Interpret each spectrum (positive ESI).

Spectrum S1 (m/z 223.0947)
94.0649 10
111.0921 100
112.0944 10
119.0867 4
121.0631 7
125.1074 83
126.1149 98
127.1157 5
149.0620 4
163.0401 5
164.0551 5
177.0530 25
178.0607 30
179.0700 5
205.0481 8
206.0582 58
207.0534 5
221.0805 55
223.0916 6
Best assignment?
Precursor loses C2H6O to 177.0530. By mass alone: 111.0921 C6H11N2+, 94.0649 C6H8N+. tR 2.7 min.

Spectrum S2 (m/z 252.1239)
106.0630 7
120.0432 6 C7H6NO+ (loss of C6H12O3)
123.0819 10
131.0870 11
135.0772 6
137.0957 9 C9H13O+ (loss of C4H5NO3)
139.1123 6 C9H15O+ (loss of C4H3NO3)
147.0459 5
166.0491 26 C8H8NO3+ (loss of C5H10O)
184.0601 100 C8H10NO4+ (loss of C5H8)
193.0494 12 C10H9O4+ (loss of C3H9N)
193.0825 17
195.1003 10
Best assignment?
Tentative composition C13H18NO4+. This scan alone may not settle the call. tR 2.8 min.

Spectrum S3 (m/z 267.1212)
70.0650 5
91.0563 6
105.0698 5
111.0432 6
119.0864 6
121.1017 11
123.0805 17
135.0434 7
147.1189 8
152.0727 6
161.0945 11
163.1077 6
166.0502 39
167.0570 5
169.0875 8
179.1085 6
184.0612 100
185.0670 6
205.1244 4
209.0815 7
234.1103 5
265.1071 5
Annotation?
Tentative composition C14H19O5+. This scan alone may not settle the call. Some main peaks are unassigned, so the spectrum may be mixed. tR 3.3 min.

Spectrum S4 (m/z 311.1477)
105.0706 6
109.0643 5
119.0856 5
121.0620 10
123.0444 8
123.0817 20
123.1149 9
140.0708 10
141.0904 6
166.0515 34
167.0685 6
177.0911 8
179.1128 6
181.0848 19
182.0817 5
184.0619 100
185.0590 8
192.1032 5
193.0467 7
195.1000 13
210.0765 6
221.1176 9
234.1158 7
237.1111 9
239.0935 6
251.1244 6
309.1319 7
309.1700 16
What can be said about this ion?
Tentative composition C16H23O6+. This scan alone may not settle the call. Some main peaks are unassigned, so the spectrum may be mixed. tR 3.6 min.

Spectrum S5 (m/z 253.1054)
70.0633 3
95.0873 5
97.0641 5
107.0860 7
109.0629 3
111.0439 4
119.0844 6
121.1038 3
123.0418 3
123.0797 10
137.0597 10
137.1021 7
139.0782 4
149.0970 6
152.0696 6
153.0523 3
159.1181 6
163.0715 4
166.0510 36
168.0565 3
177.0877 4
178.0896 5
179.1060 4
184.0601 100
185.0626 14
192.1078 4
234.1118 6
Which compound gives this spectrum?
Tentative composition C13H17O5+. This scan alone may not settle the call. Some main peaks are unassigned, so the spectrum may be mixed. tR 3.6 min.

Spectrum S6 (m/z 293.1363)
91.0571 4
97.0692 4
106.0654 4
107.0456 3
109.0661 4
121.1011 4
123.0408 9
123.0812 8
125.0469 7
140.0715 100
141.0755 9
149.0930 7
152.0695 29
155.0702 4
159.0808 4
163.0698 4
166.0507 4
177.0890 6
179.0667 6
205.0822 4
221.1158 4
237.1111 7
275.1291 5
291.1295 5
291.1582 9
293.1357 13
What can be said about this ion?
Tentative composition C16H21O5+. This scan alone may not settle the call. Some main peaks are unassigned, so the spectrum may be mixed. tR 3.8 min.

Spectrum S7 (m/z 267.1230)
105.0711 4
111.0838 3
119.0861 4
121.1045 4
123.0823 13
129.0712 3
132.0605 3
133.0644 3
133.1030 4
135.0420 3
137.0970 4 C9H13O+ (loss of C5H6O4)
149.0627 3
161.0957 3
162.0674 3
163.0749 3
164.0482 3
169.0855 3
175.0420 3
181.0506 5
181.0849 3
184.0594 4
201.0573 3
205.0897 3
207.0656 100 C11H11O4+ (loss of C3H8O)
208.0701 10
216.0707 4
231.1013 11 C14H15O3+ (loss of 2 H2O)
249.1149 12
Which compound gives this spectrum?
Tentative composition C14H19O5+. This scan alone may not settle the call. tR 4.0 min.

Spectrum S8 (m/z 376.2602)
125.0704 3 C6H9N2O+
126.0556 3 C6H8NO2+
191.1182 2 C11H15N2O+ (loss of C10H19NO2)
208.1453 5
209.1293 20 C11H17N2O2+ (loss of C10H17NO)
210.1300 3
218.1293 9 C12H16N3O+ (loss of C9H18O2)
219.1146 3
274.1906 2 C16H24N3O+ (loss of C5H10O2)
275.1758 11 C16H23N2O2+ (*c1cc(NC(=O)C(C)(C)C)cc(NC(=O)C(C)(C)C)c1)
276.1800 2
292.2028 29
293.1885 17
294.1906 2
302.1874 36
303.1902 6
304.1938 1
343.2270 1
358.2506 4 C21H32N3O2+ (loss of H2O)
359.2540 1
376.2603 100 C21H34N3O3+ precursor
What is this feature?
Likely CC(C)(C)C(=O)Nc1cc(NC(=O)C(C)(C)C)cc(NC(=O)C(C)(C)C)c1 (C21H33N3O3, [M+H]+). Class: Benzene and substituted derivatives. tR 4.4 min.
Chance of each structure for C21H33N3O3 [M+H]+: CC(C)(C)C(=O)Nc1cc(NC(=O)C(C)(C)C)cc(NC(=O)C(C)(C)C)c1, p=71%; other, p=29%

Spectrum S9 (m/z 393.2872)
149.0233 17 C8H5O3+
149.0958 2
208.1415 3
209.0846 2
209.1282 6 C11H17N2O2+ (loss of C10H20N2O)
210.1275 3
275.1727 3
292.2034 9
293.1908 6
302.1925 14
303.1903 3
376.2601 100 C21H34N3O3+ (loss of NH3)
377.2622 24
378.2625 4
391.2227 3
391.2499 3
What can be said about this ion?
Tentatively CC(C)(C)C(=O)Nc1cc(NC(=O)C(C)(C)C)cc(NC(=O)C(C)(C)C)c1 (C21H33N3O3, [M+NH4]+). Class: Benzene and substituted derivatives. tR 4.5 min.
Chance of each structure for C21H33N3O3 [M+NH4]+: CC(C)(C)C(=O)Nc1cc(NC(=O)C(C)(C)C)cc(NC(=O)C(C)(C)C)c1, p=63%; N-[3,5-bis(2-methylbutanoylamino)phenyl]-2-methylbutanamide, CCC(C)C(=O)Nc1cc(NC(=O)C(C)CC)cc(NC(=O)C(C)CC)c1, p=5%; other, p=32%

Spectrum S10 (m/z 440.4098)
85.0635 7 C5H9O+
97.0659 8
102.0929 13
109.0650 11 C7H9O+
109.1018 12 C8H13+
121.0615 10
123.0424 12
123.0810 14
125.0636 7
137.0570 13
139.0761 10 C8H11O2+
164.0779 16
179.0651 8
181.0860 7
195.0987 12
209.0778 17
223.0908 9
225.1125 9
237.1472 7
239.0931 7
251.1287 7
255.1207 16
283.2618 46 C18H35O2+ (loss of C9H19NO)
284.2656 12
300.2903 13 C18H38NO2+ (loss of C9H16O)
340.3218 100 C21H42NO2+ (loss of C6H12O)
341.3268 18
440.4091 34 C27H54NO3+ precursor
What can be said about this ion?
Tentative composition C27H54NO3+. tR 5.2 min.

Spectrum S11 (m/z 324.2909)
62.0617 14
67.0545 43 C5H7+
69.0709 15 C5H9+
81.0709 54 C6H9+
91.0546 15 C7H7+
93.0702 21 C7H9+
95.0864 100 C7H11+
97.0659 22
98.0589 12 C5H8NO+
105.0718 20
107.0849 19 C8H11+
109.1021 79 C8H13+
119.0878 20
121.1017 33 C9H13+
123.0799 16
123.1179 29
125.0936 11
133.0999 39 C10H13+ (loss of C10H25NO2)
135.1180 25
147.1163 18 C11H15+ (loss of C9H23NO2)
149.1310 11 C11H17+ (loss of C9H21NO2)
163.1489 15 C12H19+ (loss of C8H19NO2)
245.2302 18
263.2374 12 C18H31O+ (loss of C2H7NO)
265.1071 14
306.2815 96
307.2631 28 C20H35O2+ (loss of NH3)
324.2938 14
Which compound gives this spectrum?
Likely formula C20H37NO2 ([M+H]+, ion C20H38NO2+). tR 5.5 min.

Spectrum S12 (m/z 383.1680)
83.0874 27
97.0647 32 C6H9O+
109.0654 34 C7H9O+
109.1024 72
121.0649 74 C8H9O+
121.1018 28 C9H13+
123.0433 70
123.0798 74
123.1162 28 C9H15+
125.0613 39
125.0962 26 C8H13O+
137.0576 53
137.0965 48 C9H13O+
139.0760 30 C8H11O2+
149.1316 44 C11H17+
153.0880 35 C7H14NaO2+
179.0686 54
183.0632 52 C7H12NaO4+
189.0270 33
195.0990 40
209.0827 100
223.0958 45 C12H15O4+ (loss of C5H13NaO4)
237.1111 46
253.1062 33 C13H17O5+ (loss of C4H11NaO3)
255.1226 82 C13H19O5+ (loss of C4H9NaO3)
256.1253 31
381.1544 27
381.1848 38
Best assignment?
Tentative composition C17H28NaO8+. This scan alone may not settle the call. tR 5.6 min.

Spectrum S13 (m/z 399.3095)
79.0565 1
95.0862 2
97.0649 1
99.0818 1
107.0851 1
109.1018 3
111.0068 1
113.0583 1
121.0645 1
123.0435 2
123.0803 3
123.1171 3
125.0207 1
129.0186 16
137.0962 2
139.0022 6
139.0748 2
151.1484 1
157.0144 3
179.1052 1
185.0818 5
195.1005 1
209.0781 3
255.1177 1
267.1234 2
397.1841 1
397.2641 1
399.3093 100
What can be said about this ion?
By mass alone: 151.1484 C11H19+, 123.1171 C9H15+, 109.1018 C8H13+, 107.0851 C8H11+, 95.0862 C7H11+. tR 5.7 min.

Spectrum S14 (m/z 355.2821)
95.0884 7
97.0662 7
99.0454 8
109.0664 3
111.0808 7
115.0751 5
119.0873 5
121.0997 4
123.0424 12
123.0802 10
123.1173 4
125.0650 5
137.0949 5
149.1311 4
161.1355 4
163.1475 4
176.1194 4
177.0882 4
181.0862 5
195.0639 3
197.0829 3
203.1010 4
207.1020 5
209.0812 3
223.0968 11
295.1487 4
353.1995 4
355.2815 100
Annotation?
Tentative composition C21H39O4+. This scan alone may not settle the call. tR 5.7 min.

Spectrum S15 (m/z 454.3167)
107.0496 6 C7H7O+
136.0762 21 C8H10NO+
148.1126 6 C10H14N+
149.0964 46 C10H13O+
150.1003 5
151.1123 13 C10H15O+
154.0857 8 C8H12NO2+
161.0600 4 C10H9O2+
167.1078 5
176.1072 39 C11H14NO+
177.0926 6
177.1075 5
178.1229 41 C11H16NO+
179.0712 7 C10H11O3+
179.1264 5
194.1185 6 C11H16NO2+
202.0865 6 C12H12NO2+
204.1021 26 C12H14NO2+
206.0815 31 C11H12NO3+
207.0847 5
222.1128 32 C12H16NO3+
223.1155 4
224.0915 6 C11H14NO4+
232.0971 4 C13H14NO3+
240.1240 6 C12H18NO4+
248.0922 19 C13H14NO4+
250.1079 100
251.1112 17
Identity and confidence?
Tentative composition C25H44NO6+. This ion alone may not settle the call. tR 5.9 min.

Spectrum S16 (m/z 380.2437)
97.0646 11 C6H9O+
107.0483 18 C7H7O+
121.0638 14 C8H9O+
121.0985 11
123.0415 11
123.0801 10
131.0840 10
136.0758 37 C8H10NO+
149.0958 100 C10H13O+
151.1129 19
154.0857 17 C8H12NO2+
161.0598 26 C10H9O2+
163.0721 10
166.1201 10
167.1084 16
176.1076 49 C11H14NO+
177.0904 15 C11H13O2+
178.1244 40
179.0714 25 C13H9N+•
193.0847 11 C11H13O3+ (loss of C10H21NO2)
194.1181 15 C11H16NO2+ (loss of C10H18O3)
202.0854 17 C12H12NO2+ (loss of C9H22O3)
204.1041 46
206.0815 61 C11H12NO3+ (loss of C10H22O2)
207.0872 13
222.1110 26 C12H16NO3+ (loss of C9H18O2)
248.0926 22
250.1090 36
Which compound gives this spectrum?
Likely formula C21H33NO5 ([M+H]+, ion C21H34NO5+). tR 5.9 min.

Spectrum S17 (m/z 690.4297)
123.0423 9
123.0804 3
137.0579 4
179.0696 3 C10H11O3+
181.0842 3
195.1007 4
197.0804 3
209.0797 3
237.1070 3
239.0918 3 C12H15O5+
295.1497 4
311.1511 3
313.1627 4
323.1486 3 C17H23O6+
325.1654 3
329.1598 7
341.1574 3
351.1732 4
367.1702 3
385.1846 5
403.1981 4 C19H31O9+
453.2116 7
474.2825 5
475.2829 2
476.2996 9
477.2954 3
563.3320 3
690.4285 100 C35H61N3NaO9+ precursor
Annotation?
Tentatively Enniatin A1, CCC(C)C1C(=O)OC(C(C)C)C(=O)N(C)C(C(C)CC)C(=O)OC(C(C)C)C(=O)N(C)C(C(C)C)C(=O)OC(C(C)C)C(=O)N1C or a related isomer (C35H61N3O9, [M+Na]+). This ion alone may not settle the call. tR 5.9 min.

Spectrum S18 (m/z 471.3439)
123.0411 15
136.0766 25 C8H10NO+
149.0954 26 C10H13O+
176.1088 20
178.1243 15
179.0689 23 C10H11O3+
181.0844 26
183.0637 29 C9H11O4+
193.0833 12
202.0857 28 C12H12NO2+
204.1016 12 C12H14NO2+
206.0846 49
209.0792 31
220.0979 22 C12H14NO3+
221.1138 17 C8H17N2O5+
222.1125 15 C12H16NO3+
224.0926 20 C11H14NO4+
248.0926 61 C13H14NO4+
249.0968 26
250.1079 83 C13H16NO4+
251.1156 13
255.1216 17 C13H19O5+
267.1203 18
268.1218 12
277.1440 29
281.1381 12
305.1726 20
418.2211 100
Best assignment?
Tentative composition C25H47N2O6+. This ion alone may not settle the call. tR 5.9 min.

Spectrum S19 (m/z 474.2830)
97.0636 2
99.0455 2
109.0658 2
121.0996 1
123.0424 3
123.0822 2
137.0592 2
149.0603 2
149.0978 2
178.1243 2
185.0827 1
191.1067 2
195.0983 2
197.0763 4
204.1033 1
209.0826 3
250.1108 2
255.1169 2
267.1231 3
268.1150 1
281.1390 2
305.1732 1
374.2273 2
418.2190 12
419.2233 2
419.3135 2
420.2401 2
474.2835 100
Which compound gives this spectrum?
Precursor loses C4H8 to 418.2190. tR 5.9 min.

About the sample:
Mass spectrometer: impact HD
Run type: blank
Title: Metabolomic fungi samples grown on a Cheerios-based medium UPDATED
Repository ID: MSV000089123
